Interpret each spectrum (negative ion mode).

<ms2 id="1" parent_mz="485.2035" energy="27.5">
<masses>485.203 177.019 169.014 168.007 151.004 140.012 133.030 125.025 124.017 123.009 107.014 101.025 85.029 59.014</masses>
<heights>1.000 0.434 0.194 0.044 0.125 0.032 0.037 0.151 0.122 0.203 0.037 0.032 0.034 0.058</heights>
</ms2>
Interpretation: Ion C23H33O11-, likely [M-H]- of C23H34O11; structure open.
Peak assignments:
485.203: C23H33O11- precursor
177.019: C9H5O4-
169.014: C7H5O5-
168.007: C7H4O5-•
133.030: C8H5O2-
125.025: C6H5O3-
124.017: C6H4O3-•
101.025: C4H5O3-
85.029: C4H5O2-
59.014: C2H3O2-

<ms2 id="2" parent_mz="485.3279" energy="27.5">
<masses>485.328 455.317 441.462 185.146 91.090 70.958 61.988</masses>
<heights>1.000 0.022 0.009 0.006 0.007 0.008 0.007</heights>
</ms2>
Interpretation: Tentative composition C30H45O5-.

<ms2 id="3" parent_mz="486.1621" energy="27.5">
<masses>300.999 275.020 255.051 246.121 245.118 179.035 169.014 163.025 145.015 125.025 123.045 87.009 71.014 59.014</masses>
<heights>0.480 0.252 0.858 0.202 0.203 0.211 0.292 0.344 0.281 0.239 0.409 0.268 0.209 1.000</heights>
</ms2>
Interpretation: Tentative composition C21H28NO12-.
Peak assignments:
255.051: C11H11O7-
245.118: C15H17O3-
179.035: C9H7O4-
169.014: C7H5O5-
163.025: C5H7O6-
145.015: C5H5O5-
125.025: C6H5O3-
123.045: C7H7O2-
87.009: C3H3O3-
71.014: C3H3O2-
59.014: C2H3O2-

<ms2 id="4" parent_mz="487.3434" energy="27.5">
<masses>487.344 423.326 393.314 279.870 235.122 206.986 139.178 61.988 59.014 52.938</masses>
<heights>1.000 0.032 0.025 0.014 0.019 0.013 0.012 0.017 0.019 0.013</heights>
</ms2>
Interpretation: Tentative composition C30H47O5-.

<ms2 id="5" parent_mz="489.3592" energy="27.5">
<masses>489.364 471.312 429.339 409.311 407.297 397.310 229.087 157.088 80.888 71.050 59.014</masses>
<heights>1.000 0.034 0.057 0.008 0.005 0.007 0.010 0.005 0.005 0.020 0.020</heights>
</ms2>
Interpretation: Neutral losses: C2H4O2 to 429.339. Low-mass fragments fit 157.088 C8H13O3-, 71.050 C4H7O-, 59.014 C2H3O2-.

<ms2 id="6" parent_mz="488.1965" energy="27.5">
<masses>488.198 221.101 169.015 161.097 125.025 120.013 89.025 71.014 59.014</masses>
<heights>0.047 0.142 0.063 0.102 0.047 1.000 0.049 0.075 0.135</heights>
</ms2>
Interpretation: Ranked ion formulas (unconfirmed): C22H34NO9S- 0.85. The first would be C22H35NO9S as [M-H]-. Assuming C22H34NO9S-: fragments: 221.101 C13H17OS-, 169.015 C7H5O5-, 161.097 C11H13O-, 125.025 C6H5O3-, 120.013 C3H6NO2S-, 89.025 C3H5O3-, 71.014 C3H3O2-, 59.014 C2H3O2-.

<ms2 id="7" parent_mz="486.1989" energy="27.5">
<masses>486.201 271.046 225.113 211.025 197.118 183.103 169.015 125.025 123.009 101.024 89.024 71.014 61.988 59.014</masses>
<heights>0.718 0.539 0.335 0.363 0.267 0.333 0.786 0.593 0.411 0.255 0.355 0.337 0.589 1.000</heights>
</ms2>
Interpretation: Tentative composition C22H32NO11-.
Peak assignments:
486.201: C22H32NO11- precursor
271.046: C11H11O8-
225.113: C12H17O4-
211.025: C9H7O6-
197.118: C11H17O3-
183.103: C10H15O3-
169.015: C7H5O5-
125.025: C6H5O3-
101.024: C4H5O3-
89.024: C3H5O3-
71.014: C3H3O2-
59.014: C2H3O2-

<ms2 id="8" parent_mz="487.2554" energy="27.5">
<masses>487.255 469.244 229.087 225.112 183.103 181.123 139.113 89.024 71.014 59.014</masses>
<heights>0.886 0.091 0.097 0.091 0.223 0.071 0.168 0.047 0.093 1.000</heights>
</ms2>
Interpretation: Tentative composition C24H39O10-.
Peak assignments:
487.255: C24H39O10- precursor
469.244: C24H37O9- (H2O lost)
229.087: C14H13O3-
183.103: C10H15O3-
181.123: C11H17O2-
139.113: C9H15O-
89.024: C3H5O3-
71.014: C3H3O2-
59.014: C2H3O2-

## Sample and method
Species named by the depositors: Stachyurus yunnanensis
Instrument: Q Exactive
Dataset: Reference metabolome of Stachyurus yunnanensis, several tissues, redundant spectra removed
